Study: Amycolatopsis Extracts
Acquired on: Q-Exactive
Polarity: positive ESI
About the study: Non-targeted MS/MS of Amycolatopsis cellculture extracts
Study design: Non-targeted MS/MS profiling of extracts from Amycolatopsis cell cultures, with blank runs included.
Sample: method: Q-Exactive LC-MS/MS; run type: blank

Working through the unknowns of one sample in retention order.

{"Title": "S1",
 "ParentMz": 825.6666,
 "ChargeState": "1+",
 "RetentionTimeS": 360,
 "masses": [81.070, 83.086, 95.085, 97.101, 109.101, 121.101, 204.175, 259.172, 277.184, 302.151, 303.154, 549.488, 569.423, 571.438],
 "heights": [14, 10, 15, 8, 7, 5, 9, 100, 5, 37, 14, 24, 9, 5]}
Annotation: Small ions: 97.101 C7H13+, 83.086 C6H11+.

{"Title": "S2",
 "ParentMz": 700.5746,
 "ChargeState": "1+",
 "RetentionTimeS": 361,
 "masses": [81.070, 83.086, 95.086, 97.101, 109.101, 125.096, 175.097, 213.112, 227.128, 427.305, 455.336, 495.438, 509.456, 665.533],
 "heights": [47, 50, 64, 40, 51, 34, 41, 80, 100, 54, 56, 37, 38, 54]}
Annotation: Best ion formula, uncertain: C40H78NO8+.
Peak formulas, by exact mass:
- 665.533 C40H73O7+ loss of H2O + NH3
- 509.456 C32H61O4+
- 495.438 C31H59O4+
- 455.336 C26H47O6+
- 427.305 C24H43O6+
- 227.128 C12H19O4+
- 213.112 C11H17O4+
- 175.097 C8H15O4+
- 125.096 C8H13O+
- 109.101 C8H13+
- 97.101 C7H13+
- 95.086 C7H11+
- 83.086 C6H11+
- 81.070 C6H9+

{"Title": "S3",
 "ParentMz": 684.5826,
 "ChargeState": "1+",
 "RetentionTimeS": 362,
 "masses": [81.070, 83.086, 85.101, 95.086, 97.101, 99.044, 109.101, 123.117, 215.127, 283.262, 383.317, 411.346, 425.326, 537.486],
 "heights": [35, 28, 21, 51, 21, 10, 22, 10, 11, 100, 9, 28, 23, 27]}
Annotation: Best ion formula, uncertain: C40H78NO7+.
Peak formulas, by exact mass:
- 537.486 C34H65O4+
- 425.326 C25H45O5+
- 411.346 C25H47O4+
- 383.317 C23H43O4+
- 283.262 C18H35O2+
- 215.127 C11H19O4+
- 123.117 C9H15+
- 109.101 C8H13+
- 99.044 C5H7O2+
- 97.101 C7H13+
- 95.086 C7H11+
- 85.101 C6H13+
- 83.086 C6H11+
- 81.070 C6H9+

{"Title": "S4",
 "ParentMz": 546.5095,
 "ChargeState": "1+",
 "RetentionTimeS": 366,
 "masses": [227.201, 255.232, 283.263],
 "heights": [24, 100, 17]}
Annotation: Likely formula C32H64O5 ([M+NH4]+, ion C32H68NO5+). Class: Fatty Acyls. Confidence 0.89.
Possible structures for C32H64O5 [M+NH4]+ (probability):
- 2-[2-(2-tetradecoxyethoxy)ethoxy]ethyl dodecanoate, CCCCCCCCCCCCCCOCCOCCOCCOC(=O)CCCCCCCCCCC, p=11%
- CCCCCCCCCCCCCC(=O)OCCOCCOCCOCCCCCCCCCCCC (in silico), p=8%
- CCCCCCCCCCCCCCCCCCCCCCCCCC(=O)OCCOCCOCCO (in silico), p=4%
- something else, p=77%
Peak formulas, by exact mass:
- 283.263 C18H35O2+
- 255.232 C16H31O2+
- 227.201 C14H27O2+

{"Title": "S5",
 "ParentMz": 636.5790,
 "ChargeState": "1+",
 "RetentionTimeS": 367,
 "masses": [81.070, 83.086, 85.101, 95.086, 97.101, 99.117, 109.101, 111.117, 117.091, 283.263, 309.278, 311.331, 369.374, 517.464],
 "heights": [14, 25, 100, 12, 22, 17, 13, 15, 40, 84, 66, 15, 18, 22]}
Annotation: Small ions: 111.117 C8H15+, 99.117 C7H15+, 97.101 C7H13+, 85.101 C6H13+, 83.086 C6H11+.

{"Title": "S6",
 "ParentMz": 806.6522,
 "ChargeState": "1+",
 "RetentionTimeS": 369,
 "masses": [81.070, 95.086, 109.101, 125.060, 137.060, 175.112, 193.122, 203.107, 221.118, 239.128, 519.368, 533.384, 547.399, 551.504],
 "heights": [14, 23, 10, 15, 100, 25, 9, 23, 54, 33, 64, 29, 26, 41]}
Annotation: Likely formula C48H84O8 ([M+NH4]+, ion C48H88NO8+). Class: Glycerolipids. Confidence 0.82.
Peak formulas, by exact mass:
- 551.504 C35H67O4+
- 547.399 C33H55O6+
- 533.384 C32H53O6+
- 519.368 C31H51O6+
- 239.128 C13H19O4+
- 221.118 C13H17O3+
- 203.107 C13H15O2+
- 193.122 C12H17O2+
- 175.112 C12H15O+
- 137.060 C8H9O2+
- 125.060 C7H9O2+
- 109.101 C8H13+
- 95.086 C7H11+
- 81.070 C6H9+

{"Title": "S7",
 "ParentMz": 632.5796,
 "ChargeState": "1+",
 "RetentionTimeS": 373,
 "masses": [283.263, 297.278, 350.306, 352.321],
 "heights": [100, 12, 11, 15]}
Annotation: Likely formula C37H74O6 ([M+NH4]+, ion C37H78NO6+). Confidence 0.79.
Possible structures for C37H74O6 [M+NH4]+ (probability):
- CCCCCCCCCCCCCCCCCCCCCCCCCCCCC(=O)OCCOCCOCCOCCO (in silico), p=14%
- CCCCCCCCCCCCCCCC(=O)OCCOCCOCCOCCOCCCCCCCCCCCCC, p=9%
- something else, p=77%
Peak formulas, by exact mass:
- 297.278 C19H37O2+
- 283.263 C18H35O2+

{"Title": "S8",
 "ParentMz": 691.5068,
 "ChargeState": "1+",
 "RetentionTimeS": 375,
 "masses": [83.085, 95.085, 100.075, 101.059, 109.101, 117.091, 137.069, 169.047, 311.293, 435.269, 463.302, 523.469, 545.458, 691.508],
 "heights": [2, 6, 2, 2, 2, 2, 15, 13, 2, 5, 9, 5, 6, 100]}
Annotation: Composition C39H72NaO8+; not identified further. Class: Glycerolipids. This ion alone may not settle the call. Confidence 0.90.
Peak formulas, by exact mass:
- 691.508 C39H72NaO8+ precursor
- 463.302 C25H44NaO6+
- 435.269 C23H40NaO6+
- 311.293 C20H39O2+
- 169.047 C6H10NaO4+
- 117.091 C6H13O2+
- 109.101 C8H13+
- 101.059 C5H9O2+
- 95.085 C7H11+
- 83.085 C6H11+

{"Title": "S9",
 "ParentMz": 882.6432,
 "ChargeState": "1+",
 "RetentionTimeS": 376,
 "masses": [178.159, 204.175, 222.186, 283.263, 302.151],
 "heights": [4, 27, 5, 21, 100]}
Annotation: Best ion formula, uncertain: C44H93NNaO14+. This ion alone may not settle the call. Confidence 0.60.
Peak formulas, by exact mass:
- 283.263 C18H35O2+
- 222.186 C14H24NO+

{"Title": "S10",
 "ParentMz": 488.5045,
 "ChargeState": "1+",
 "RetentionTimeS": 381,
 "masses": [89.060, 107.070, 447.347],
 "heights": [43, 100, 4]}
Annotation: Likely formula C30H62O3 ([M+NH4]+, ion C30H66NO3+). Confidence 0.82.
Possible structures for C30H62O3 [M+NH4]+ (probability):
- CCCCCCCCCCCCCCCCCCCCCCCCCCOCCOCCO (in silico), p=17%
- 1-[2-(2-tridecoxyethoxy)ethoxy]tridecane, CCCCCCCCCCCCCOCCOCCOCCCCCCCCCCCCC, p=7%
- something else, p=76%
Peak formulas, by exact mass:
- 107.070 C4H11O3+

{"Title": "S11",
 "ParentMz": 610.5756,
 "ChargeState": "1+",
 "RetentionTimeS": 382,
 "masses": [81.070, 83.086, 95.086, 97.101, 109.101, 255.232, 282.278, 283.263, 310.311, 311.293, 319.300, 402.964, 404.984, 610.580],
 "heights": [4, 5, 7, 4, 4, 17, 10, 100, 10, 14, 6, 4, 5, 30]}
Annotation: Composition C38H76NO4+; not identified further. This scan alone may not settle the call. Confidence 0.93.
Possible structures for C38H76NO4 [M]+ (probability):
- bis(2-hexadecanoyloxyethyl)-dimethylazanium, CCCCCCCCCCCCCCCC(=O)OCC[N+](C)(C)CCOC(=O)CCCCCCCCCCCCCCC, p=15%
- something else, p=85%
Peak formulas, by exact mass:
- 610.580 C38H76NO4+ precursor
- 319.300 C22H39O+
- 311.293 C20H39O2+
- 310.311 C20H40NO+
- 283.263 C18H35O2+
- 282.278 C18H36NO+
- 255.232 C16H31O2+
- 109.101 C8H13+
- 97.101 C7H13+
- 95.086 C7H11+
- 83.086 C6H11+
- 81.070 C6H9+

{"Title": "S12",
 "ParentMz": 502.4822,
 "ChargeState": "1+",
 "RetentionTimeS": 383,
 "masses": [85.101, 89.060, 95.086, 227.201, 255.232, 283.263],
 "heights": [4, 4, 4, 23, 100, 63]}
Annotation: Ranked ion formulas (unconfirmed): C30H64NO4+ 0.29.

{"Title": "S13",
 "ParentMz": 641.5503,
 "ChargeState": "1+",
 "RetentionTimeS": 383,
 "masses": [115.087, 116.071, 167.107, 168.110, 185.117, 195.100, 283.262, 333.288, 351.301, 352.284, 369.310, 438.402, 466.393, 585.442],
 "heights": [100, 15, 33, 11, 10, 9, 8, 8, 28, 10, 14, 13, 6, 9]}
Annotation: Likely formula C37H72N2O6 ([M+H]+, ion C37H73N2O6+). This scan alone may not settle the call. Confidence 0.85.
Possible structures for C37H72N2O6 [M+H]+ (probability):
- CCCCCCCCCCCCCC(O)CC(=O)OC(CCCCCCCCCCCCC)CC(=O)NC(CCCN)C(=O)O (in silico), p=9%
- CC(C)CCCCCCCCCCC(O)CC(=O)OC(CCCCCCCCCCC(C)C)CC(=O)NC(CCCN)C(=O)O (in silico), p=4%
- something else, p=87%
Peak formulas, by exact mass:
- 466.393 C28H52NO4+
- 369.310 C21H41N2O3+
- 352.284 C21H38NO3+
- 283.262 C18H35O2+
- 185.117 C10H17O3+
- 167.107 C10H15O2+
- 116.071 C5H10NO2+
- 115.087 C5H11N2O+

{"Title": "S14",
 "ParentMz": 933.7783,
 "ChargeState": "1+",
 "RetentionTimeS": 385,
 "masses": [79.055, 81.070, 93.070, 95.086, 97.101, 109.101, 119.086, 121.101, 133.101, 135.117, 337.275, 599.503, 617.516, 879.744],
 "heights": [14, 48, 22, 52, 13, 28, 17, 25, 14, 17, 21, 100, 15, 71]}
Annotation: Best ion formula, uncertain: C57H105O9+.
Peak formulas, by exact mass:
- 879.744 C57H99O6+ loss of 3 H2O
- 617.516 C39H69O5+
- 599.503 C39H67O4+
- 337.275 C21H37O3+
- 135.117 C10H15+
- 133.101 C10H13+
- 121.101 C9H13+
- 119.086 C9H11+
- 109.101 C8H13+
- 97.101 C7H13+
- 95.086 C7H11+
- 93.070 C7H9+
- 81.070 C6H9+
- 79.055 C6H7+

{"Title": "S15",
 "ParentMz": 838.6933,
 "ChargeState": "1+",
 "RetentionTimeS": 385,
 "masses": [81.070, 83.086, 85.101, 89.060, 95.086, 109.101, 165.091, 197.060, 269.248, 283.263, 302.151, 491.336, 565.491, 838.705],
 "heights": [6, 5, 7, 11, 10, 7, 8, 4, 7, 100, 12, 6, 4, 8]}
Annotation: Small ions: 89.060 C4H9O2+, 85.101 C6H13+, 83.086 C6H11+.

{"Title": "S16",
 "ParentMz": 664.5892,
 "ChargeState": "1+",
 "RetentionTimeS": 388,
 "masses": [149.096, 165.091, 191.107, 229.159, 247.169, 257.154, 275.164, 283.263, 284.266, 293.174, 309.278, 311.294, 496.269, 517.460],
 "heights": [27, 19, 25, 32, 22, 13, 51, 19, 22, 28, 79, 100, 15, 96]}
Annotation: Likely formula C41H74O5 ([M+NH4]+, ion C41H78NO5+). This scan alone may not settle the call. Confidence 0.74.
Peak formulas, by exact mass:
- 517.460 C34H61O3+
- 311.294 C20H39O2+
- 309.278 C20H37O2+
- 293.174 C17H25O4+
- 283.263 C18H35O2+
- 275.164 C17H23O3+
- 257.154 C17H21O2+
- 247.169 C16H23O2+
- 229.159 C16H21O+
- 191.107 C12H15O2+
- 165.091 C10H13O2+
- 149.096 C10H13O+

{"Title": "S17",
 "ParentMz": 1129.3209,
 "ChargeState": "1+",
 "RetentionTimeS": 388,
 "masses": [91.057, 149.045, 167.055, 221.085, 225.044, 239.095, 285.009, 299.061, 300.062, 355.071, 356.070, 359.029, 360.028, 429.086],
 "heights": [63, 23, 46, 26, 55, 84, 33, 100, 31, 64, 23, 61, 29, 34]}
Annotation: Reads as siloxane background ion. Confidence 0.95.

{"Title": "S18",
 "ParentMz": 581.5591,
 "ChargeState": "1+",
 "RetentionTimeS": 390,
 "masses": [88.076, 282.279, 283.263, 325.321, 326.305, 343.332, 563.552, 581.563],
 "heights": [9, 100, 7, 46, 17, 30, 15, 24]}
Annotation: Tentatively CCCCCCCCCCCCCCCC(=O)NCCN(CCO)C(=O)CCCCCCCCCCCCCCC or a related isomer (C36H72N2O3, [M+H]+). Class: Fatty Acyls. Confidence 0.57.
Possible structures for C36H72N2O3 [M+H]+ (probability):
- CCCCCCCCCCCCCCCC(=O)NCCN(CCO)C(=O)CCCCCCCCCCCCCCC, p=57%
- something else, p=43%
Peak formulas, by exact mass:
- 581.563 C36H73N2O3+ precursor
- 563.552 C36H71N2O2+ loss of H2O
- 343.332 C20H43N2O2+
- 326.305 C20H40NO2+
- 325.321 C20H41N2O+
- 283.263 C18H35O2+
- 282.279 C18H36NO+
- 88.076 C4H10NO+

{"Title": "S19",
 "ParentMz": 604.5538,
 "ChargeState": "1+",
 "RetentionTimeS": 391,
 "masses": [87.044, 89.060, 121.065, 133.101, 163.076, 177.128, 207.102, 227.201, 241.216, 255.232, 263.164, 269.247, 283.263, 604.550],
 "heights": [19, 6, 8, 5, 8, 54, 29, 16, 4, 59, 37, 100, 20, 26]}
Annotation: Ranked ion formulas (unconfirmed): C35H74NO6+ 0.28. Small ions: 89.060 C4H9O2+, 87.044 C4H7O2+.

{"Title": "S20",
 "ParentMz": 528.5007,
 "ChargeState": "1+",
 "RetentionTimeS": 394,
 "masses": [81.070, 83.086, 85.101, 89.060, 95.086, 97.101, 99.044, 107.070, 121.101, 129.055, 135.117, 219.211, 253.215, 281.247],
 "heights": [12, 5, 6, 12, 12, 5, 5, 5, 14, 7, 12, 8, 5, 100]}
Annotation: Likely formula C32H62O4 ([M+NH4]+, ion C32H66NO4+). Class: Fatty Acyls. This scan alone may not settle the call. Confidence 0.85.
Peak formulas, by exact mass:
- 281.247 C18H33O2+
- 253.215 C16H29O2+
- 219.211 C16H27+
- 135.117 C10H15+
- 129.055 C6H9O3+
- 121.101 C9H13+
- 107.070 C4H11O3+
- 99.044 C5H7O2+
- 97.101 C7H13+
- 95.086 C7H11+
- 85.101 C6H13+
- 83.086 C6H11+
- 81.070 C6H9+

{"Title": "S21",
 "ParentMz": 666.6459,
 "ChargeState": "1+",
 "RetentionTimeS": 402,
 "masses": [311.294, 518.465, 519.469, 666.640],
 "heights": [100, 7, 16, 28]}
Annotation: Tentatively dimethylbis[2-(octadecanoyloxy)ethyl]azanium, CCCCCCCCCCCCCCCCCC(=O)OCC[N+](C)(C)CCOC(=O)CCCCCCCCCCCCCCCCC or a related isomer (C42H84NO4, [M]+). Class: Fatty Acyls. Confidence 0.55.
Possible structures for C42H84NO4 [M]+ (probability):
- dimethylbis[2-(octadecanoyloxy)ethyl]azanium, CCCCCCCCCCCCCCCCCC(=O)OCC[N+](C)(C)CCOC(=O)CCCCCCCCCCCCCCCCC, p=55%
- something else, p=45%
Peak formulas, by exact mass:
- 666.640 C42H84NO4+ precursor
- 311.294 C20H39O2+

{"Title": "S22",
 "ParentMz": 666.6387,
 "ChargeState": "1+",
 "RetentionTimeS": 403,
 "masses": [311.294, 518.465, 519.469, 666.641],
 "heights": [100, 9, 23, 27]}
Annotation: Best ion formula, uncertain: C42H84NO4+. Confidence 0.64.
Possible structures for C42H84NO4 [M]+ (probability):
- dimethylbis[2-(octadecanoyloxy)ethyl]azanium, CCCCCCCCCCCCCCCCCC(=O)OCC[N+](C)(C)CCOC(=O)CCCCCCCCCCCCCCCCC, p=30%
- something else, p=70%
Peak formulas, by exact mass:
- 666.641 C42H84NO4+ precursor
- 311.294 C20H39O2+

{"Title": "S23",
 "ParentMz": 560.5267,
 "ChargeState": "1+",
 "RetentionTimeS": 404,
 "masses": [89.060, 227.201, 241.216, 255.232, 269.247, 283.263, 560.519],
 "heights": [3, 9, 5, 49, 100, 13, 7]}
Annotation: Likely formula C33H66O5 ([M+NH4]+, ion C33H70NO5+). Class: Fatty Acyls. Confidence 0.77.
Peak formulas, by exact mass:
- 560.519 C33H70NO5+ precursor
- 283.263 C18H35O2+
- 269.247 C17H33O2+
- 255.232 C16H31O2+
- 241.216 C15H29O2+
- 227.201 C14H27O2+

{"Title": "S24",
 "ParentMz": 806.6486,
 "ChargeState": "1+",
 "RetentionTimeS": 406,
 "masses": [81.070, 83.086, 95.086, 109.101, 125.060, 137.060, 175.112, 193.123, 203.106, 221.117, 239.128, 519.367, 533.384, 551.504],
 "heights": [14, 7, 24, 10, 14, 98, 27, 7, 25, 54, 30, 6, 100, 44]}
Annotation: Likely formula C48H84O8 ([M+NH4]+, ion C48H88NO8+). Confidence 0.82.
Peak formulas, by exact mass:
- 551.504 C35H67O4+
- 533.384 C32H53O6+
- 519.367 C31H51O6+
- 239.128 C13H19O4+
- 221.117 C13H17O3+
- 203.106 C13H15O2+
- 193.123 C12H17O2+
- 175.112 C12H15O+
- 137.060 C8H9O2+
- 125.060 C7H9O2+
- 109.101 C8H13+
- 95.086 C7H11+
- 83.086 C6H11+
- 81.070 C6H9+

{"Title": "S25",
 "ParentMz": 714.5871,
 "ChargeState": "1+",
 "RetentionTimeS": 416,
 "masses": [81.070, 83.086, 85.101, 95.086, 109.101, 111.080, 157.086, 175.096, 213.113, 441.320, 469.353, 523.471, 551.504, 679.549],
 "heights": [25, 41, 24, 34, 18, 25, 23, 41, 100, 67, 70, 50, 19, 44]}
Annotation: Best ion formula, uncertain: C41H80NO8+.
Peak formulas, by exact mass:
- 679.549 C41H75O7+ loss of H2O + NH3
- 551.504 C35H67O4+
- 523.471 C33H63O4+
- 469.353 C27H49O6+
- 441.320 C25H45O6+
- 213.113 C11H17O4+
- 175.096 C8H15O4+
- 157.086 C8H13O3+
- 111.080 C7H11O+
- 109.101 C8H13+
- 95.086 C7H11+
- 85.101 C6H13+
- 83.086 C6H11+
- 81.070 C6H9+

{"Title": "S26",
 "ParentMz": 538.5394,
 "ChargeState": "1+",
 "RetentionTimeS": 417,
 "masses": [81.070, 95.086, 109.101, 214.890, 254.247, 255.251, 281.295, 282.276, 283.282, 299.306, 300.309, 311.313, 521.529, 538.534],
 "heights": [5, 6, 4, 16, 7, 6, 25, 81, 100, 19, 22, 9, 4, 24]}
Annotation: Best ion formula, uncertain: C34H69N2O2+. The selected precursor is its M+1 isotope peak.

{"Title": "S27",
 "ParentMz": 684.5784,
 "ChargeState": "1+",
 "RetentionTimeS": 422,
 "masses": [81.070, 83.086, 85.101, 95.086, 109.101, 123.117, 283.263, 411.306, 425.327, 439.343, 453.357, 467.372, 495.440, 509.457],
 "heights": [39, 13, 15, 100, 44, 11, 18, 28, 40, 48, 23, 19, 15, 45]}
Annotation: Likely formula C40H74O7 ([M+NH4]+, ion C40H78NO7+). Confidence 0.78.
Peak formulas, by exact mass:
- 509.457 C32H61O4+
- 495.440 C31H59O4+
- 467.372 C28H51O5+
- 453.357 C27H49O5+
- 439.343 C26H47O5+
- 425.327 C25H45O5+
- 411.306 C24H43O5+
- 283.263 C18H35O2+
- 123.117 C9H15+
- 109.101 C8H13+
- 95.086 C7H11+
- 85.101 C6H13+
- 83.086 C6H11+
- 81.070 C6H9+

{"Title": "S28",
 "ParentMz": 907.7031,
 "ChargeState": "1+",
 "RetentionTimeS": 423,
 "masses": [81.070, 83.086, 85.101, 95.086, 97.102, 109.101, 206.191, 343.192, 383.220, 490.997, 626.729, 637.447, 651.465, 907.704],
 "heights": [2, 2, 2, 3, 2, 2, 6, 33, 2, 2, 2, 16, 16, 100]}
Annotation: Small ions: 97.102 C7H13+, 85.101 C6H13+, 83.086 C6H11+.

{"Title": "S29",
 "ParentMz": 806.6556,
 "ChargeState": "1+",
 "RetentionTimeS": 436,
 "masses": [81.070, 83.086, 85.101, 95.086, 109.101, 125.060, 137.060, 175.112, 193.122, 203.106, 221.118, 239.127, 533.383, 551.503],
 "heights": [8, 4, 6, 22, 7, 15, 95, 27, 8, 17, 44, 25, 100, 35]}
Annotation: Likely formula C48H84O8 ([M+NH4]+, ion C48H88NO8+). Class: Glycerolipids. Confidence 0.82.
Peak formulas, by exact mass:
- 551.503 C35H67O4+
- 533.383 C32H53O6+
- 239.127 C13H19O4+
- 221.118 C13H17O3+
- 203.106 C13H15O2+
- 193.122 C12H17O2+
- 175.112 C12H15O+
- 137.060 C8H9O2+
- 125.060 C7H9O2+
- 109.101 C8H13+
- 95.086 C7H11+
- 85.101 C6H13+
- 83.086 C6H11+
- 81.070 C6H9+
